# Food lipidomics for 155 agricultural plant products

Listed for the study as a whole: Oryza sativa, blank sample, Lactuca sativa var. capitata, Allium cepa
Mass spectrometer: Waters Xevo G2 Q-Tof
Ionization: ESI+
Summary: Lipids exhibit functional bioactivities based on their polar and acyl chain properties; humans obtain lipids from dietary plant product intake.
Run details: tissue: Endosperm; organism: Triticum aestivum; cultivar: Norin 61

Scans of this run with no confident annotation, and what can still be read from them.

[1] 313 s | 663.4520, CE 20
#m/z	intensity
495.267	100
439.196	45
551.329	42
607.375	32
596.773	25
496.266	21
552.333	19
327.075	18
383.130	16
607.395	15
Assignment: [M+H]+ of C42H63O4P, probably Tris(2,4-di-tert-butylphenyl)phosphate, CC(C)(C)c1ccc(OP(=O)(Oc2ccc(C(C)(C)C)cc2C(C)(C)C)Oc2ccc(C(C)(C)C)cc2C(C)(C)C)c(C(C)(C)C)c1. Class: Organic phosphoric acids and derivatives. (p = 0.79).
Structure candidates for C42H63O4P [M+H]+, most likely first: Tris(2,4-di-tert-butylphenyl)phosphate, CC(C)(C)c1ccc(OP(=O)(Oc2ccc(C(C)(C)C)cc2C(C)(C)C)Oc2ccc(C(C)(C)C)cc2C(C)(C)C)c(C(C)(C)C)c1: 0.79; none of these: 0.21

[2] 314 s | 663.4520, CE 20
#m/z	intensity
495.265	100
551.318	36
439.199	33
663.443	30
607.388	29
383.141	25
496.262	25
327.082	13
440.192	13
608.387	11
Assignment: Mass differences fit C4H8 to 607.388. Fragments: 607.388 C38H56O4P+, 495.265 C30H40O4P+, 383.141 C22H24O4P+. [M+H]+ of C42H63O4P, probably Tris(2,4-di-tert-butylphenyl)phosphate, CC(C)(C)c1ccc(OP(=O)(Oc2ccc(C(C)(C)C)cc2C(C)(C)C)Oc2ccc(C(C)(C)C)cc2C(C)(C)C)c(C(C)(C)C)c1. (p = 0.81).
Structure candidates for C42H63O4P [M+H]+, most likely first: Tris(2,4-di-tert-butylphenyl)phosphate, CC(C)(C)c1ccc(OP(=O)(Oc2ccc(C(C)(C)C)cc2C(C)(C)C)Oc2ccc(C(C)(C)C)cc2C(C)(C)C)c(C(C)(C)C)c1: 0.81; none of these: 0.19

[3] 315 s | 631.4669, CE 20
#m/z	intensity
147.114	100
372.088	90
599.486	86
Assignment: Ion formula C37H68KO5+; adduct and structure open. This ion alone may not settle the call.

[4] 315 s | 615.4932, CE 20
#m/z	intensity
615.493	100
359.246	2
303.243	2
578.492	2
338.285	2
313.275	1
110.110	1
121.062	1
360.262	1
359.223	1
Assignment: Ion formula C37H68NaO5+; adduct and structure open. This ion alone may not settle the call.

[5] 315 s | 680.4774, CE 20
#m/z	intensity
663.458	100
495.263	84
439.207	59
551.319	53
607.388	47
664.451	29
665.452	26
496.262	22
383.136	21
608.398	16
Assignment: Peaks explained: 663.458 C42H64O4P+, 607.388 C38H56O4P+, 495.263 C30H40O4P+. Tentative composition C42H67NO4P+. Class: Organic phosphoric acids and derivatives. (p = 0.83)

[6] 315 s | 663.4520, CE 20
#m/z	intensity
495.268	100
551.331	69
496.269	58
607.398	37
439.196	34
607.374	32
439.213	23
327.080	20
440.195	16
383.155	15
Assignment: Fragments: 551.331 C34H48O4P+, 495.268 C30H40O4P+. [M+H]+ of C42H63O4P, probably Tris(2,4-di-tert-butylphenyl)phosphate, CC(C)(C)c1ccc(OP(=O)(Oc2ccc(C(C)(C)C)cc2C(C)(C)C)Oc2ccc(C(C)(C)C)cc2C(C)(C)C)c(C(C)(C)C)c1.

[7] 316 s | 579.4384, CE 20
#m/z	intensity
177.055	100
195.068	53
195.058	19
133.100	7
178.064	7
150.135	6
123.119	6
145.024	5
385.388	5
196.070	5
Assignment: Assigned ions: 177.055 C10H9O3+, 133.100 C10H13+. Tentative composition C38H59O4+. Class: Steroids and steroid derivatives. (p = 0.80)

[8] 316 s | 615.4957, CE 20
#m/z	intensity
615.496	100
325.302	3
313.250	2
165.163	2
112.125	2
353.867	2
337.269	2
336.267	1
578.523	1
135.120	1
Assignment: Ion formula C37H68NaO5+; adduct and structure open. This ion alone may not settle the call.

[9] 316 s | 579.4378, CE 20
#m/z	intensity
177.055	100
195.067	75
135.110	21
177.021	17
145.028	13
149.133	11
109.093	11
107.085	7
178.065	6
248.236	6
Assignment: Peaks explained: 177.055 C10H9O3+, 149.133 C11H17+, 145.028 C9H5O2+. Tentative composition C38H59O4+. (p = 0.77)

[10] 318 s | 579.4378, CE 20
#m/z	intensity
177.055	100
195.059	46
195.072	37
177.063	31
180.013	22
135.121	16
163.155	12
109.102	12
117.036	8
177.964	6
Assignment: Tentative composition C38H59O4+. A better scan would help confirm this. Much of the strong signal is not assigned to this ion.

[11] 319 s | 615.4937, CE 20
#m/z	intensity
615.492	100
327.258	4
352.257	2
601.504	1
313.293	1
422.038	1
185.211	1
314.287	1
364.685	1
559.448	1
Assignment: Ion formula C37H68NaO5+; adduct and structure open. This ion alone may not settle the call.

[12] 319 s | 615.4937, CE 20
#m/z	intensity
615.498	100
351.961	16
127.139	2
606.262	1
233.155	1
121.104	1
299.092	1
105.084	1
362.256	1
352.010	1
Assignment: Ion formula C37H68NaO5+; adduct and structure open. This ion alone may not settle the call.

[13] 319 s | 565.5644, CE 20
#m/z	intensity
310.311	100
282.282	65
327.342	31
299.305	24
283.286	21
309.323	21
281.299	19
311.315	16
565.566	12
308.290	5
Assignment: Ion formula C36H73N2O2+; adduct and structure open. A better scan would help confirm this.

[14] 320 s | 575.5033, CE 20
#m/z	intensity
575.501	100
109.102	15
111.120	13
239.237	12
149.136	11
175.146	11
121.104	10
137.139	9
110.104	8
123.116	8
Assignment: Tentative composition C37H67O4+. A better scan would help confirm this.

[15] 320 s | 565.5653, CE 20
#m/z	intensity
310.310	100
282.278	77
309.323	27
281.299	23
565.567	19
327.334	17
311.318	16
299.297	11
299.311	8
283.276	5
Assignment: Tentatively N-[2-(hexadecanoylamino)ethyl]octadecanamide, CCCCCCCCCCCCCCCCCC(=O)NCCNC(=O)CCCCCCCCCCCCCCC or a related isomer (C36H72N2O2, [M+H]+). A better scan would help confirm this. (p = 0.61).
Structure candidates for C36H72N2O2 [M+H]+, most likely first: N-[2-(hexadecanoylamino)ethyl]octadecanamide, CCCCCCCCCCCCCCCCCC(=O)NCCNC(=O)CCCCCCCCCCCCCCC: 0.61; none of these: 0.39

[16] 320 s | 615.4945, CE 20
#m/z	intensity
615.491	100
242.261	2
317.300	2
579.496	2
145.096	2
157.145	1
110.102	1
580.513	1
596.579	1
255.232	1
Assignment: Ion formula C37H68NaO5+; adduct and structure open. This ion alone may not settle the call.

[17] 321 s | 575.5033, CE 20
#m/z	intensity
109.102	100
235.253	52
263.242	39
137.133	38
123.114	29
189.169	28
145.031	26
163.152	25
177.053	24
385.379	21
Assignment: Tentative composition C37H67O4+. A better scan would help confirm this.

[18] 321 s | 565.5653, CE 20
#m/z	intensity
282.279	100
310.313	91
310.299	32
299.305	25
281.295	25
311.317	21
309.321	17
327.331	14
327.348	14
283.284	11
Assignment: Fragment formulas: 299.305 C18H39N2O+, 282.279 C18H36NO+. [M+H]+ of C36H72N2O2; probably N-[2-(hexadecanoylamino)ethyl]octadecanamide, CCCCCCCCCCCCCCCCCC(=O)NCCNC(=O)CCCCCCCCCCCCCCC or a near isomer. (p = 0.72).
Structure candidates for C36H72N2O2 [M+H]+, most likely first: N-[2-(hexadecanoylamino)ethyl]octadecanamide, CCCCCCCCCCCCCCCCCC(=O)NCCNC(=O)CCCCCCCCCCCCCCC: 0.72; none of these: 0.28

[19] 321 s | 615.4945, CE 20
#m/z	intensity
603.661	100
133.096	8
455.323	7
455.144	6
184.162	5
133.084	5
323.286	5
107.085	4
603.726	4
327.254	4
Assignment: Ion formula C37H68NaO5+; adduct and structure open. This ion alone may not settle the call.

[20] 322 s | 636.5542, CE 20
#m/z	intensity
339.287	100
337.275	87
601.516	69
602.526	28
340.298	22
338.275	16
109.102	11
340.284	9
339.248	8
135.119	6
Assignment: Mass differences fit H2O + NH3 to 601.516. Peaks explained: 601.516 C39H69O4+, 340.298 C24H38N+, 340.284 C20H38NO3+, 337.275 C21H37O3+, 109.102 C8H13+. Ion formula C39H74NO5+; adduct and structure open. (p = 1.00)

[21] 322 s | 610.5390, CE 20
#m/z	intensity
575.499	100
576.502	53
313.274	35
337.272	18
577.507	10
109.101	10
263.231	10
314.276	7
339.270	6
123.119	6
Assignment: Ion formula C37H72NO5+; adduct and structure open. A better scan would help confirm this.

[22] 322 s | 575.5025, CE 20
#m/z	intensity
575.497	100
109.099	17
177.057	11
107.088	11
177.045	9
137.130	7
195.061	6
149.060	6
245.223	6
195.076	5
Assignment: No confident formula. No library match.

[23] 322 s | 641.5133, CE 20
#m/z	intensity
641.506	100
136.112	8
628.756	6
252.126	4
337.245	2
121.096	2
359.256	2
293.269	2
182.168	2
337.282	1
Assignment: Low-mass fragments fit 136.112 C9H14N+, 121.096 C4H13N2O2+. No confident formula. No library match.

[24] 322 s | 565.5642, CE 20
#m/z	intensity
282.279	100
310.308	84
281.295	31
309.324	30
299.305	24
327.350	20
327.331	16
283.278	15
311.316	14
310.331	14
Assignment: Tentatively N-[2-(hexadecanoylamino)ethyl]octadecanamide, CCCCCCCCCCCCCCCCCC(=O)NCCNC(=O)CCCCCCCCCCCCCCC or a related isomer (C36H72N2O2, [M+H]+). A better scan would help confirm this. (p = 0.61).
Structure candidates for C36H72N2O2 [M+H]+, most likely first: N-[2-(hexadecanoylamino)ethyl]octadecanamide, CCCCCCCCCCCCCCCCCC(=O)NCCNC(=O)CCCCCCCCCCCCCCC: 0.61; none of these: 0.39

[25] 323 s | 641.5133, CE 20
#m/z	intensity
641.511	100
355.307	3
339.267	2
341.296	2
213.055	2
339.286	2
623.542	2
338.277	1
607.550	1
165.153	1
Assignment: Tentative composition C39H70NaO5+. This ion alone may not settle the call.

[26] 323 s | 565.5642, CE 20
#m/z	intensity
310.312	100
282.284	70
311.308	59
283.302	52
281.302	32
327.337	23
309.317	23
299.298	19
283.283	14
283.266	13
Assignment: Ion formula C36H73N2O2+; adduct and structure open. A better scan would help confirm this.

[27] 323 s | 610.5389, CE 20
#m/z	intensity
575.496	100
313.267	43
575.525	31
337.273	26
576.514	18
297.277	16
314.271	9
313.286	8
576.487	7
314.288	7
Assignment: Ion formula C37H72NO5+; adduct and structure open. A better scan would help confirm this.

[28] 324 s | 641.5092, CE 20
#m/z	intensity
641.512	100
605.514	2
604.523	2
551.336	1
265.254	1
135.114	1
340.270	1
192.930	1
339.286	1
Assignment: Tentative composition C39H70NaO5+. A better scan would help confirm this.

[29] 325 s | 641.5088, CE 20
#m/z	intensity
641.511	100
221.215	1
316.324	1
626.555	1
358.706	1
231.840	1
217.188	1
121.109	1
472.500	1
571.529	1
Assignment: Tentative composition C39H70NaO5+. A better scan would help confirm this.

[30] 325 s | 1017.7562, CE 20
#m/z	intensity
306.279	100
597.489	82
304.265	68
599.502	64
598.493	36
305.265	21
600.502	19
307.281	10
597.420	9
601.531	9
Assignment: Main product ions: 306.279 C20H36NO+, 304.265 C20H34NO+. Ion C59H106N2O9P+, likely [M+NH4]+ of C59H102NO9P; structure open. (p = 0.74).
Structure candidates for C59H102NO9P [M+NH4]+, most likely first: CCC=CCC=CCC=CCCCCCCCC(=O)OCC(COP(=O)(O)OCCNC(=O)CCCCCCCC=CCC=CCCCCC)OC(=O)CCCCCCCC=CCC=CCCCCC: 0.23; none of these: 0.77

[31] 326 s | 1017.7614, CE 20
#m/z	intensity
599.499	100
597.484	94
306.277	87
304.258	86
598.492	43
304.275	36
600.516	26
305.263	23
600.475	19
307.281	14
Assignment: Peaks explained: 600.475 C34H67NO5P+, 306.277 C20H36NO+. Ion C59H106N2O9P+, likely [M+NH4]+ of C59H102NO9P; structure open. (p = 0.72).
Structure candidates for C59H102NO9P [M+NH4]+, most likely first: CCC=CCC=CCC=CCCCCCCCC(=O)OCC(COP(=O)(O)OCCNC(=O)CCCCCCCC=CCC=CCCCCC)OC(=O)CCCCCCCC=CCC=CCCCCC: 0.23; none of these: 0.77

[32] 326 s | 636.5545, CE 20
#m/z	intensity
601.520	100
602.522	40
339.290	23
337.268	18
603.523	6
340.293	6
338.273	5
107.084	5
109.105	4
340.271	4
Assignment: Mass differences fit H2O + NH3 to 601.520. Tentative composition C39H74NO5+.

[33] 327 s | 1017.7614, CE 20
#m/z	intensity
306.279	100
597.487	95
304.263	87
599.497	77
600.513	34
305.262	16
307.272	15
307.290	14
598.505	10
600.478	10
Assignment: Assigned ions: 598.505 C35H68NO6+, 306.279 C20H36NO+, 304.263 C20H34NO+. Ion C59H106N2O9P+, likely [M+NH4]+ of C59H102NO9P; structure open. (p = 0.72).
Structure candidates for C59H102NO9P [M+NH4]+, most likely first: CCC=CCC=CCC=CCCCCCCCC(=O)OCC(COP(=O)(O)OCCNC(=O)CCCCCCCC=CCC=CCCCCC)OC(=O)CCCCCCCC=CCC=CCCCCC: 0.23; none of these: 0.77

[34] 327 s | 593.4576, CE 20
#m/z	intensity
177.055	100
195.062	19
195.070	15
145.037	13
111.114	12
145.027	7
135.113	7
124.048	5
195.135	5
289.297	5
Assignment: Tentative composition C39H61O4+. A better scan would help confirm this. (p = 0.79)
